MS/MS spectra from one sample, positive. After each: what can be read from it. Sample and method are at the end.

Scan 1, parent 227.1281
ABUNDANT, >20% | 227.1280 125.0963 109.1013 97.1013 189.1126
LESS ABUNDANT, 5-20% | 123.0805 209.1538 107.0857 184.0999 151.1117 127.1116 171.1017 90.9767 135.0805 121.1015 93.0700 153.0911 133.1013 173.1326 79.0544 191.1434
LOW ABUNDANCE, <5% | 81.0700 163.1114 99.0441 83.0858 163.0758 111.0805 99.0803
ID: C12H19O4+; most likely C12H18O4 as [M+H]+. No structure assigned. tR 2.5 min.
Chance of each structure for C12H18O4 [M+H]+: C#CCOC(=O)CCCCCCCC(=O)O (in silico) (13%); not listed (87%)
Peak formulas, by exact mass: 79.0544 C6H7+; 81.0700 C6H9+; 83.0858 C6H11+; 93.0700 C7H9+; 97.1013 C7H13+; 99.0441 C5H7O2+; 99.0803 C6H11O+; 107.0857 C8H11+; 109.1013 C8H13+; 111.0805 C7H11O+; 121.1015 C9H13+; 123.0805 C8H11O+; 125.0963 C8H13O+; 127.1116 C8H15O+; 133.1013 C10H13+ (C2H6O4 lost); 135.0805 C9H11O+ (C3H8O3 lost); 151.1117 C10H15O+ (C2H4O3 lost); 153.0911 C9H13O2+ (C3H6O2 lost); 163.0758 C10H11O2+ (C2H8O2 lost); 163.1114 C11H15O+ (CH2O2 + H2O lost); 171.1017 C9H15O3+ (C3H4O lost); 189.1126 C9H17O4+ (C3H2 lost); 227.1280 C12H19O4+ (precursor)

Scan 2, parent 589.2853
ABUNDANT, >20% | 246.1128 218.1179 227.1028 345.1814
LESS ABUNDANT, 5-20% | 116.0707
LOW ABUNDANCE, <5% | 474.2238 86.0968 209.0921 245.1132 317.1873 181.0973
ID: Tentative composition C29H41N4O9+. tR 2.5 min.
Peak formulas, by exact mass: 116.0707 C5H10NO2+; 218.1179 C13H16NO2+; 227.1028 C10H15N2O4+; 246.1128 C14H16NO3+; 345.1814 C19H25N2O4+

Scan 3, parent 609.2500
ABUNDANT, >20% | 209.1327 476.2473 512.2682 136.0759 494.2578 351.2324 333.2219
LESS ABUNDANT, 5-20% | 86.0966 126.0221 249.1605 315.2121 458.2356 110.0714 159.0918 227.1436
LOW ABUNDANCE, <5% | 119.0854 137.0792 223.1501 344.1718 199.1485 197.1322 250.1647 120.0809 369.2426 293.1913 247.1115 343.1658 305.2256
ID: Tentative composition C26H45N2O10S2+. Likely class: Steroids and steroid derivatives. tR 2.5 min.
Chance of each structure for C26H41NO10S2 [M+NH4]+: CC(CCC(=O)NCCS(=O)(=O)O)C1CCC2C3C(=O)CC4CC(=O)CCC4(C)C3CC(OS(=O)(=O)O)C12C (in silico) (11%); CC(CCC(=O)NCCS(=O)(=O)O)C1CCC2C3C(OS(=O)(=O)O)CC4=CC(=O)CCC4(C)C3CC(O)C12C (in silico) (4%); not listed (85%)
Peak formulas, by exact mass: 86.0966 C5H12N+; 119.0854 C9H11+; 126.0221 C2H8NO3S+; 136.0759 C8H10NO+; 159.0918 C10H11N2+; 199.1485 C15H19+; 227.1436 C16H19O+; 249.1605 C14H21N2O2+; 315.2121 C24H27+; 512.2682 C26H42NO7S+ (H3NO3S lost)

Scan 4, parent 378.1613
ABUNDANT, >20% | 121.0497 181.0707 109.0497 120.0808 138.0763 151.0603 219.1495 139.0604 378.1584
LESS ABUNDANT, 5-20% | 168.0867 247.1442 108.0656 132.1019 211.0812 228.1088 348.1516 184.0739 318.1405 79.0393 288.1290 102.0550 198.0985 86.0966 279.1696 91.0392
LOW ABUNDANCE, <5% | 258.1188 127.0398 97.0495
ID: By mass alone: 151.0603 C5H11O5+, 132.1019 C6H14NO2+, 121.0497 C4H9O4+, 120.0808 C8H10N+, 109.0497 C3H9O4+, 108.0656 C3H10NO3+, 102.0550 C4H8NO2+, 91.0392 C3H7O3+, 86.0966 C5H12N+, 79.0393 C2H7O3+. Commonly read as 120.0808 (phenylalanine immonium), though other structures fit. tR 2.6 min.

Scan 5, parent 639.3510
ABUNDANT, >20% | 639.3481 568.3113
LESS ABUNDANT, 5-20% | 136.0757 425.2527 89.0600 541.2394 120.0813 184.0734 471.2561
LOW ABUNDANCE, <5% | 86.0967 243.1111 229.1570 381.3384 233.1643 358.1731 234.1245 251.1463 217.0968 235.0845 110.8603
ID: C31H48N6NaO7+; most likely C31H48N6O7 as [M+Na]+. No structure assigned. Likely class: Polypeptides. This ion alone may not settle the call. tR 2.6 min.
Peak formulas, by exact mass: 86.0967 C5H12N+; 120.0813 C8H10N+; 136.0757 C8H10NO+; 184.0734 C10H11NNaO+; 217.0968 C12H13N2O2+; 229.1570 C14H22NaO+; 234.1245 C12H16N3O2+; 235.0845 C13H12N2NaO+; 243.1111 C12H16N2NaO2+; 251.1463 C7H19N6O4+; 381.3384 C24H45O3+; 541.2394 C24H34N6NaO7+ (C7H14 lost); 568.3113 C28H43N5NaO6+ (C3H5NO lost); 639.3481 C31H48N6NaO7+ (precursor)

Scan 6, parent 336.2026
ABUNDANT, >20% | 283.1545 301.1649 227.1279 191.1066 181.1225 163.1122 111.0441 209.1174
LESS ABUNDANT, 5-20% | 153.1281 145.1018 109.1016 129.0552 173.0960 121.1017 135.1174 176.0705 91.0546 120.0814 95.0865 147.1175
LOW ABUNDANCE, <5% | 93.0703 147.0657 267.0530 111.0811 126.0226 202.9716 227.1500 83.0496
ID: Tentatively the lipid MG 12:2;O3 (C15H26O7, [M+NH4]+). tR 2.6 min.
Peak formulas, by exact mass: 91.0546 C7H7+; 93.0703 C7H9+; 95.0865 C7H11+; 109.1016 C8H13+; 111.0441 C6H7O2+; 121.1017 C9H13+; 129.0552 C6H9O3+; 135.1174 C10H15+; 145.1018 C11H13+; 147.0657 C6H11O4+; 147.1175 C11H15+; 153.1281 C10H17O+; 163.1122 C11H15O+; 173.0960 C12H13O+; 176.0705 C10H10NO2+; 181.1225 C11H17O2+; 191.1066 C12H15O2+; 209.1174 C12H17O3+; 227.1279 C12H19O4+; 283.1545 C15H23O5+ (2 H2O + NH3 lost); 301.1649 C15H25O6+ (H2O + NH3 lost)

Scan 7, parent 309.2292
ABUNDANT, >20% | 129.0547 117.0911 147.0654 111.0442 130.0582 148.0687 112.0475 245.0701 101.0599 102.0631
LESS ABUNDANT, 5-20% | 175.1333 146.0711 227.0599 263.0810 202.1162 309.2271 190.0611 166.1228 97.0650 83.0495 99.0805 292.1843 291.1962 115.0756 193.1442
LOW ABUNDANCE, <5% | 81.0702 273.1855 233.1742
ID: Tentative composition C15H33O6+. tR 2.6 min.
Peak formulas, by exact mass: 81.0702 C6H9+; 83.0495 C5H7O+; 97.0650 C6H9O+; 99.0805 C6H11O+; 101.0599 C5H9O2+; 111.0442 C6H7O2+; 115.0756 C6H11O2+; 117.0911 C6H13O2+; 129.0547 C6H9O3+; 147.0654 C6H11O4+; 175.1333 C9H19O3+; 193.1442 C9H21O4+; 233.1742 C12H25O4+ (C3H8O2 lost); 309.2271 C15H33O6+ (precursor)

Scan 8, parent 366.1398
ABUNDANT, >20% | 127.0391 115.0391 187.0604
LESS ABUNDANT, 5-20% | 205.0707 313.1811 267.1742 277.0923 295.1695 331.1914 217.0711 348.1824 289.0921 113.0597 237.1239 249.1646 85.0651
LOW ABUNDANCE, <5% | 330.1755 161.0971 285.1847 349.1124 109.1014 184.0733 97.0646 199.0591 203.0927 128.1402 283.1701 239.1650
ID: Tentative composition C14H24NO10+. tR 2.7 min.
Peak formulas, by exact mass: 85.0651 C5H9O+; 113.0597 C6H9O2+; 115.0391 C5H7O3+; 127.0391 C6H7O3+; 187.0604 C8H11O5+; 205.0707 C8H13O6+; 217.0711 C9H13O6+; 277.0923 C11H17O8+ (C3H7NO2 lost); 289.0921 C12H17O8+ (C2H7NO2 lost)

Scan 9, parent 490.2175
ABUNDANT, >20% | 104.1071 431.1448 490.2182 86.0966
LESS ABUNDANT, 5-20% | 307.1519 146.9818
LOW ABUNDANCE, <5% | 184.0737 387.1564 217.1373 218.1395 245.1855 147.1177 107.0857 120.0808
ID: Tentatively the lipid LPC 12:2;O2 (C20H38NO9P, [M+Na]+). tR 2.7 min.
Peak formulas, by exact mass: 86.0966 C5H12N+; 104.1071 C5H14NO+; 146.9818 C2H5NaO4P+; 307.1519 C15H24NaO5+; 431.1448 C17H29NaO9P+ (C3H9N lost); 490.2182 C20H38NNaO9P+ (precursor)

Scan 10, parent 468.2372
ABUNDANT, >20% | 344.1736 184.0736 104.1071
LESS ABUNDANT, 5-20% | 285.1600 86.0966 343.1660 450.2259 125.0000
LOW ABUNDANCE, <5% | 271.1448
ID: By mass alone: 104.1071 C5H14NO+, 86.0966 C5H12N+. Commonly read as 104.1071 (choline), though other structures fit. tR 2.7 min.

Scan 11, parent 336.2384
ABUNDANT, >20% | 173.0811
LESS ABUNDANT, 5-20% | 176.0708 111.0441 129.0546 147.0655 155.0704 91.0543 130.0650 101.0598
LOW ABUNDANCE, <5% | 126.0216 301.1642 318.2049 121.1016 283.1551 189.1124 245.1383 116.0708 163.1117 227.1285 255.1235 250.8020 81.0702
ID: C16H34NO6+; most likely C16H30O6 as [M+NH4]+. No structure assigned. tR 2.7 min.
Peak formulas, by exact mass: 91.0543 C7H7+; 101.0598 C5H9O2+; 111.0441 C6H7O2+; 129.0546 C6H9O3+; 147.0655 C6H11O4+; 155.0704 C8H11O3+; 173.0811 C8H13O4+

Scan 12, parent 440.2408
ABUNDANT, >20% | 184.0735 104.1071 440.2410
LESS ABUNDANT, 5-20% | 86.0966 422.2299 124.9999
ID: Tentatively the lipid PC 11:0 (C19H38NO8P, [M+H]+). tR 2.7 min.
Peak formulas, by exact mass: 86.0966 C5H12N+; 104.1071 C5H14NO+; 124.9999 C2H6O4P+; 184.0735 C5H15NO4P+; 422.2299 C19H37NO7P+ (H2O lost); 440.2410 C19H39NO8P+ (precursor)

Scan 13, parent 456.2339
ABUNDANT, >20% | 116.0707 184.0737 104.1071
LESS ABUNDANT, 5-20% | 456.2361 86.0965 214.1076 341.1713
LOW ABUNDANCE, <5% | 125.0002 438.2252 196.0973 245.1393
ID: By mass alone: 116.0707 C5H10NO2+, 104.1071 C5H14NO+, 86.0965 C5H12N+. Commonly read as 104.1071 (choline), though other structures fit. Ranked ion formulas (unconfirmed): C21H34N3O8+, score 0.36. tR 2.7 min.

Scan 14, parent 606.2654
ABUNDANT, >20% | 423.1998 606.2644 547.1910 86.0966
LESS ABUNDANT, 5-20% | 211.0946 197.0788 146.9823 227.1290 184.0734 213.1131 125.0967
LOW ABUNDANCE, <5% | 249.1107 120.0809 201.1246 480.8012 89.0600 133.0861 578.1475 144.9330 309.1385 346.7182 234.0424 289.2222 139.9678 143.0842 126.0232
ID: Neutral losses: C3H9N to 547.1910. By mass alone: 125.0967 C8H13O+, 86.0966 C5H12N+. tR 2.7 min.

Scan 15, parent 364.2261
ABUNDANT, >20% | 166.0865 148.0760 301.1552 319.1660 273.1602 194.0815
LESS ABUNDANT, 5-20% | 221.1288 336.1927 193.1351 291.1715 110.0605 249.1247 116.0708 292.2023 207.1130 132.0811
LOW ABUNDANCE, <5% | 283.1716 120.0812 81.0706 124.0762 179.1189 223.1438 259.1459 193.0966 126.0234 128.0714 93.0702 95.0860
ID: By mass alone: 132.0811 C9H10N+, 116.0708 C5H10NO2+, 110.0605 C6H8NO+. tR 2.7 min.

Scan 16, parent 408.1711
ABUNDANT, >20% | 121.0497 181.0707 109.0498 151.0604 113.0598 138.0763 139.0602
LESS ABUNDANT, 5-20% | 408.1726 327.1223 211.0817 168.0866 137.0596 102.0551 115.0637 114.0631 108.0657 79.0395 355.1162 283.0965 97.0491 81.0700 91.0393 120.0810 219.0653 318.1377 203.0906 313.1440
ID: By mass alone: 151.0604 C5H11O5+, 121.0497 C4H9O4+, 120.0810 C8H10N+, 113.0598 C6H9O2+, 109.0498 C3H9O4+, 108.0657 C3H10NO3+, 102.0551 C4H8NO2+, 91.0393 C3H7O3+, 81.0700 C6H9+, 79.0395 C2H7O3+. tR 2.7 min.

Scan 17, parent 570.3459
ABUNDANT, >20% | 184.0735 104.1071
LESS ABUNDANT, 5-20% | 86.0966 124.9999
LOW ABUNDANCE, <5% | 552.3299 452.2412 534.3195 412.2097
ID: By mass alone: 104.1071 C5H14NO+, 86.0966 C5H12N+. Commonly read as 104.1071 (choline), though other structures fit. tR 2.8 min.

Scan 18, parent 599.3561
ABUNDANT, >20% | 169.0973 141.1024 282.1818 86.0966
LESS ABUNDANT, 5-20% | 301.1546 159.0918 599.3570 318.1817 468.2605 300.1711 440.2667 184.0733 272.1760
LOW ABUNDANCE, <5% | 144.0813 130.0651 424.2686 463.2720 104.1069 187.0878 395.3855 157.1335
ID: Tentatively CCC(C)C(NC(=O)C(C)NC(=O)C1CCCN1C(=O)C(N)Cc1c[nH]c2ccccc12)C(=O)NC(CC(C)C)C(=O)O or a related isomer (C31H46N6O6, [M+H]+). tR 2.8 min.
Peak formulas, by exact mass: 86.0966 C5H12N+; 141.1024 C7H13N2O+; 159.0918 C10H11N2+; 169.0973 C8H13N2O2+; 272.1760 C16H22N3O+; 282.1818 C14H24N3O3+; 300.1711 C17H22N3O2+; 301.1546 C17H21N2O3+; 318.1817 C17H24N3O3+; 440.2667 C24H34N5O3+; 468.2605 C25H34N5O4+; 599.3570 C31H47N6O6+ (precursor)

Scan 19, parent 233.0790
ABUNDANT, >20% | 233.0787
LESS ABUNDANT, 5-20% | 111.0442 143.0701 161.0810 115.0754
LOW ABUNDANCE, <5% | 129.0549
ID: Tentative composition C11H14NaO4+. tR 2.9 min.
Peak formulas, by exact mass: 111.0442 C6H7O2+; 115.0754 C6H11O2+; 129.0549 C6H9O3+; 143.0701 C7H11O3+ (C4H3NaO lost); 161.0810 C7H13O4+ (C4HNa lost); 233.0787 C11H14NaO4+ (precursor)

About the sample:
Organism: Mus musculus
Instrument: Q Exactive
Study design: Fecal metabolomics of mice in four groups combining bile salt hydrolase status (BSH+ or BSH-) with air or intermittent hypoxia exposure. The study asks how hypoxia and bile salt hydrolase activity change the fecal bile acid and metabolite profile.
Run details: material: feces
Study: IHCair BSH mouse fecal QE
